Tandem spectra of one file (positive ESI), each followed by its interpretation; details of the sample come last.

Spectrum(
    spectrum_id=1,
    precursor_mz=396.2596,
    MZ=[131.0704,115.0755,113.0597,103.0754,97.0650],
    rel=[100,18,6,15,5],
    label=["C6H11O3+","C6H11O2+","C6H9O2+","C5H11O2+","C6H9O+"]
)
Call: Ion formula probably C18H38NO8+. Estimated probability 0.65. Eluted at 388 s.

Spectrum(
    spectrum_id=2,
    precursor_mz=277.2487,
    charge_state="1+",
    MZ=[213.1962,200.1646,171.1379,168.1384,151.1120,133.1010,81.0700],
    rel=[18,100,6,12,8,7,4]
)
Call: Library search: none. Tentative formulas, best first: C14H33N2O3+, score 0.41. Eluted at 398 s.

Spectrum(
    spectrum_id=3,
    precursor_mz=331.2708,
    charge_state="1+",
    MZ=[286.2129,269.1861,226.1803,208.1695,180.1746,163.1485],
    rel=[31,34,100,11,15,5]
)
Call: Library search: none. Tentative formulas, best first: C16H35N4O3+, score 0.20. Losses from the precursor: C2H7N to 286.2129. Fragments with one fitting formula: 163.1485 C12H19+. Eluted at 403 s.

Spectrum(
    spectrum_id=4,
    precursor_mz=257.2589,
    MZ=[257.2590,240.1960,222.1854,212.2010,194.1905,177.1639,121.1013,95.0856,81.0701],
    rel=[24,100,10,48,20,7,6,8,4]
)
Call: Ion formula C15H33N2O+; adduct and structure open. This scan alone may not settle the call. Some main peaks are unassigned, so the spectrum may be mixed. Eluted at 404 s.

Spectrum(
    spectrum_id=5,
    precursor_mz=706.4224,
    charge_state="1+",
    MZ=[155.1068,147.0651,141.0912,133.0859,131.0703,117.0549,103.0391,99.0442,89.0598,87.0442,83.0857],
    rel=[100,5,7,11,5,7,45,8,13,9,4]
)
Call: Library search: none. Tentative formulas, best first: C31H64NO16+, score 0.48. Fragments with one fitting formula: 155.1068 C9H15O2+, 141.0912 C8H13O2+, 133.0859 C6H13O3+, 117.0549 C5H9O3+, 103.0391 C4H7O3+, 99.0442 C5H7O2+, 89.0598 C4H9O2+, 87.0442 C4H7O2+. Eluted at 410 s.

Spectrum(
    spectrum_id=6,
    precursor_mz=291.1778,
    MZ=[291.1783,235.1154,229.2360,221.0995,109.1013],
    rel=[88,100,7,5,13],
    label=["precursor","C14H19OS+","","C13H17OS+","C8H13+"]
)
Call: Ion formula probably C18H27OS+. Estimated probability 0.60. Eluted at 413 s.

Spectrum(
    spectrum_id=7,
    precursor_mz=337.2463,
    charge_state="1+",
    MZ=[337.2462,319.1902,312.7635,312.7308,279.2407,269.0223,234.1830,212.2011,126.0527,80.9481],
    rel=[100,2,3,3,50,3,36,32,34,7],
    label=["precursor","","","","C15H32N2NaO+ from *[N+](C)(C)CCCNC(=O)CCCCCCCCC","","C13H25NNaO+","C13H26NO+ from *CCCNC(=O)CCCCCCCCC","C4H9NNaO2+",""]
)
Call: [M+Na]+ of C17H34N2O3, probably 2-[3-(decanoylamino)propyl-dimethylazaniumyl]acetate, CCCCCCCCCC(=O)NCCC[N+](C)(C)CC(=O)[O-]. Estimated probability 0.71. Eluted at 414 s.
Possible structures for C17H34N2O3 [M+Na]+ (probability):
71% 2-[3-(decanoylamino)propyl-dimethylazaniumyl]acetate, CCCCCCCCCC(=O)NCCC[N+](C)(C)CC(=O)[O-]
29% none of these

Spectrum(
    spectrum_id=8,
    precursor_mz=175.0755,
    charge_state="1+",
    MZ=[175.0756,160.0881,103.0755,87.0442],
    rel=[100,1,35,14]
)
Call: Ion formula probably C11H11O2+. Eluted at 417 s.

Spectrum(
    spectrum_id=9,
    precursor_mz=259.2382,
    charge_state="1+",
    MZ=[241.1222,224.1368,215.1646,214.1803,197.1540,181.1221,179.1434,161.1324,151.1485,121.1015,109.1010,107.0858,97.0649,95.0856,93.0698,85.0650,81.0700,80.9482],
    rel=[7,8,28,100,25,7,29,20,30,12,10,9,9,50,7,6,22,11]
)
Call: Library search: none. Tentative formulas, best first: C14H31N2O2+, score 0.13. Losses from the precursor: C2H7N to 214.1803. Fragments with one fitting formula: 151.1485 C11H19+, 109.1010 C8H13+, 95.0856 C7H11+, 85.0650 C5H9O+, 81.0700 C6H9+. Eluted at 420 s.

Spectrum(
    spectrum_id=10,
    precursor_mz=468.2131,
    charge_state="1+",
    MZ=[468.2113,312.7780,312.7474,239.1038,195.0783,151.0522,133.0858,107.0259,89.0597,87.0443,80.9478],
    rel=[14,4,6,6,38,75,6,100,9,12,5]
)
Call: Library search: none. Tentative formulas, best first: C21H36NNaO7P+, score 0.58. If right, neutral C21H36NO7P, [M+Na]+. If C21H36NNaO7P+: fragments: 133.0858 C6H13O3+, 89.0597 C4H9O2+, 87.0443 C4H7O2+. Eluted at 429 s.

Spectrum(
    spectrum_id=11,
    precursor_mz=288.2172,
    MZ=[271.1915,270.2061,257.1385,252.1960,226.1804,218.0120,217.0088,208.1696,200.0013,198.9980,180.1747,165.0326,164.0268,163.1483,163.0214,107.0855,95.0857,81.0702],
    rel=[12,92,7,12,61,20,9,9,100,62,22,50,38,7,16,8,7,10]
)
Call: Ion formula C15H30NO4+; adduct and structure open. Eluted at 437 s.

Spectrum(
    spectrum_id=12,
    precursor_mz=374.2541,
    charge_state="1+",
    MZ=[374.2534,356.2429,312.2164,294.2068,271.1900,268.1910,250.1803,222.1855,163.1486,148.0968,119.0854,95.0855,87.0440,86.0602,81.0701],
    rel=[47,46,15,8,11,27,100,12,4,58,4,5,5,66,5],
    label=["precursor","C19H34NO5+","C17H30NO4+","C17H28NO3+","C15H27O4+","C15H26NO3+","","C14H24NO+","C12H19+","C6H14NO3+","C9H11+","C7H11+","C4H7O2+","C4H8NO+","C6H9+"]
)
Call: Ion formula probably C19H36NO6+. Estimated probability 0.58. Eluted at 441 s.

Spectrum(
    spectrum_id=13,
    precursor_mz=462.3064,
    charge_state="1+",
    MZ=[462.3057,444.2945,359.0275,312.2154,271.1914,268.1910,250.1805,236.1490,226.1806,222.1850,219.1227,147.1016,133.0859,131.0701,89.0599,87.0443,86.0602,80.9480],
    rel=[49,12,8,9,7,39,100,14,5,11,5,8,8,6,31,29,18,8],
    label=["precursor","","","","C15H27O4+","C15H26NO3+","C15H24NO2+","C10H22NO5+","C13H24NO2+","C14H24NO+","C10H19O5+","C7H15O3+","C6H13O3+","C6H11O3+","C4H9O2+","C4H7O2+","",""]
)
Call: Ion formula probably C23H44NO8+. The call may need more than this one scan. Estimated probability 0.57. Eluted at 450 s.

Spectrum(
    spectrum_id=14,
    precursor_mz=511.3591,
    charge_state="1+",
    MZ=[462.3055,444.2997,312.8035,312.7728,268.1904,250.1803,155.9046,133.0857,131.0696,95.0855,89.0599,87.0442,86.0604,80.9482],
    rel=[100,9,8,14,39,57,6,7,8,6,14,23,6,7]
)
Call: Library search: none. Tentative formulas, best first: C24H51N2O9+, score 0.22. Fragments with one fitting formula: 133.0857 C6H13O3+, 95.0855 C7H11+, 89.0599 C4H9O2+, 87.0442 C4H7O2+, 86.0604 C4H8NO+. Eluted at 450 s.

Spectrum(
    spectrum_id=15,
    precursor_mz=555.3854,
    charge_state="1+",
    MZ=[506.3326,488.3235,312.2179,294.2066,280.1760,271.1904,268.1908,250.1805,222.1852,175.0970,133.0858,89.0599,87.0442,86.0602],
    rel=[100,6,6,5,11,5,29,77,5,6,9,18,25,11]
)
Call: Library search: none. Tentative formulas, best first: C26H55N2O10+, score 0.13. Fragments with one fitting formula: 133.0858 C6H13O3+, 89.0599 C4H9O2+, 87.0442 C4H7O2+, 86.0602 C4H8NO+. Eluted at 453 s.

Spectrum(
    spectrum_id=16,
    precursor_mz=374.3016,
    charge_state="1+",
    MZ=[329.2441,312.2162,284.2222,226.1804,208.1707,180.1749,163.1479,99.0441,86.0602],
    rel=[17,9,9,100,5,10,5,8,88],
    label=["C17H33N2O4+","","C16H30NO3+","C13H24NO2+","","C12H22N+","C12H19+","C5H7O2+","C4H8NO+"]
)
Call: C19H40N3O4+; most likely C19H39N3O4 as [M+H]+. No structure assigned. Estimated probability 0.80. Eluted at 453 s.

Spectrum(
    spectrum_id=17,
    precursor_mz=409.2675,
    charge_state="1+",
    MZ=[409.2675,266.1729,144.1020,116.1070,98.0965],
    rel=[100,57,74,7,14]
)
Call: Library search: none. Tentative formulas, best first: C20H38N2NaO5+, score 0.13. Fragments with one fitting formula: 144.1020 C7H14NO2+, 116.1070 C6H14NO+, 98.0965 C6H12N+. Eluted at 456 s.

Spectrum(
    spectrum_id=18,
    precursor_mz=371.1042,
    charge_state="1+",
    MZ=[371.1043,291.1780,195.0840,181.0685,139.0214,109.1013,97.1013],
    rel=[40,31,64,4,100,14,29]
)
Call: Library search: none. Formula: undetermined. Fragments with one fitting formula: 109.1013 C8H13+, 97.1013 C7H13+. Eluted at 459 s.

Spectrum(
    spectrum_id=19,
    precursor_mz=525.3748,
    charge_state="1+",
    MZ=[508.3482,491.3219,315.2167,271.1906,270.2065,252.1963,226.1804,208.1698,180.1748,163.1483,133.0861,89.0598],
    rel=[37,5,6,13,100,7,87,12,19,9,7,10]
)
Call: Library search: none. Tentative formulas, best first: C25H53N2O9+, score 0.68. If right, neutral C25H49NO9, [M+NH4]+. If C25H53N2O9+: main product ions: 508.3482 C25H50NO9+, 271.1906 C15H27O4+, 270.2065 C15H28NO3+, 252.1963 C15H26NO2+, 226.1804 C13H24NO2+, 208.1698 C13H22NO+, 180.1748 C12H22N+, 163.1483 C12H19+, 133.0861 C6H13O3+, 89.0598 C4H9O2+. Losses from the precursor: NH3 to 508.3482. Eluted at 462 s.

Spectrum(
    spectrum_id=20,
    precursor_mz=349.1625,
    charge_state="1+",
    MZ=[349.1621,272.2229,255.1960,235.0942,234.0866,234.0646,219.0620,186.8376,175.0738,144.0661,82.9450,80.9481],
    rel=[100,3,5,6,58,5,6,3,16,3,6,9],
    label=["precursor","","","C11H16NaO4+","C11H15NaO4+•","","C10H12NaO4+","","C9H12NaO2+","","",""]
)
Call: Ion formula probably C17H26NaO6+. Estimated probability 0.53. Eluted at 463 s.

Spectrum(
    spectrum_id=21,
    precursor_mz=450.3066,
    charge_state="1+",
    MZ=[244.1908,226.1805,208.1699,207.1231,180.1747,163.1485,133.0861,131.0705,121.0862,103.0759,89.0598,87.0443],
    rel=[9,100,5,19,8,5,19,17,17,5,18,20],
    label=["C13H26NO3+","C13H24NO2+","C13H22NO+","C9H19O5+","C12H22N+","C12H19+","C6H13O3+","C6H11O3+","C5H13O3+","C5H11O2+","C4H9O2+","C4H7O2+"]
)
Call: Ion formula probably C22H44NO8+. Estimated probability 0.81. Eluted at 464 s.

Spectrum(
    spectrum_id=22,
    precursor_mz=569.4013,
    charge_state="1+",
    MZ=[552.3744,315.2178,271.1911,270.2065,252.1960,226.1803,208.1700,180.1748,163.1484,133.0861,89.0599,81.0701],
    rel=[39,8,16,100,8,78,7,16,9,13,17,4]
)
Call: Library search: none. Tentative formulas, best first: C27H57N2O10+, score 0.85. If right, neutral C27H53NO10, [M+NH4]+. If C27H57N2O10+: peaks explained: 552.3744 C27H54NO10+, 271.1911 C15H27O4+, 270.2065 C15H28NO3+, 252.1960 C15H26NO2+, 226.1803 C13H24NO2+, 208.1700 C13H22NO+, 180.1748 C12H22N+, 163.1484 C12H19+, 133.0861 C6H13O3+, 89.0599 C4H9O2+, 81.0701 C6H9+. Losses from the precursor: NH3 to 552.3744. Eluted at 465 s.

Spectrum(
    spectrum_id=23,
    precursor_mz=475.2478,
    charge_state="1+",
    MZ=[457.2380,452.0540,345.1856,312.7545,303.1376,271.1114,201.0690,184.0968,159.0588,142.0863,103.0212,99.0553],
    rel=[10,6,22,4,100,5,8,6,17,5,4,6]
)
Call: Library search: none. Tentative formulas, best first: C22H39N2O7S+, score 0.81. If right, neutral C22H38N2O7S, [M+H]+. If C22H39N2O7S+: assigned ions: 457.2380 C22H37N2O6S+, 345.1856 C16H29N2O4S+, 303.1376 C13H23N2O4S+, 271.1114 C12H19N2O3S+, 201.0690 C8H13N2O2S+, 184.0968 C9H14NO3+, 159.0588 C6H11N2OS+, 142.0863 C7H12NO2+, 103.0212 C4H7OS+, 99.0553 C4H7N2O+. Losses from the precursor: H2O to 457.2380. Eluted at 466 s.

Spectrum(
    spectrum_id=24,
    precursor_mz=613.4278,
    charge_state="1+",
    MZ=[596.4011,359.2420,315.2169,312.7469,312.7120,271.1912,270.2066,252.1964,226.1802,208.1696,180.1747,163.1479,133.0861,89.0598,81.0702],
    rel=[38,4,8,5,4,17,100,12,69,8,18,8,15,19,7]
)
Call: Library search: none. Tentative formulas, best first: C29H61N2O11+, score 0.49. Losses from the precursor: NH3 to 596.4011. Fragments with one fitting formula: 163.1479 C12H19+, 133.0861 C6H13O3+, 89.0598 C4H9O2+, 81.0702 C6H9+. Eluted at 467 s.

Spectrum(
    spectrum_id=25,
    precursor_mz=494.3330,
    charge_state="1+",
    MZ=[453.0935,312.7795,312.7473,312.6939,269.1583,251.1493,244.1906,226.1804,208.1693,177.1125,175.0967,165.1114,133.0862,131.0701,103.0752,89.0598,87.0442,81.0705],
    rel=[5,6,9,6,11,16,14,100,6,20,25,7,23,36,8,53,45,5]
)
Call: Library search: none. Tentative formulas, best first: C24H48NO9+, score 0.84. If right, neutral C24H44O9, [M+NH4]+. If C24H48NO9+: fragments: 251.1493 C11H23O6+, 244.1906 C13H26NO3+, 226.1804 C13H24NO2+, 208.1693 C13H22NO+, 177.1125 C8H17O4+, 175.0967 C8H15O4+, 165.1114 C7H17O4+, 133.0862 C6H13O3+, 131.0701 C6H11O3+, 103.0752 C5H11O2+, 89.0598 C4H9O2+, 87.0442 C4H7O2+, 81.0705 C6H9+. Eluted at 469 s.

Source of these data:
Source given for the study: Ocean Environmental Samples
MS platform: Q Exactive
Run details: method: Q Exactive
Dataset: 220420 EcoHABMBARI0421 EnvMetabOrbi
Keywords: Ocean
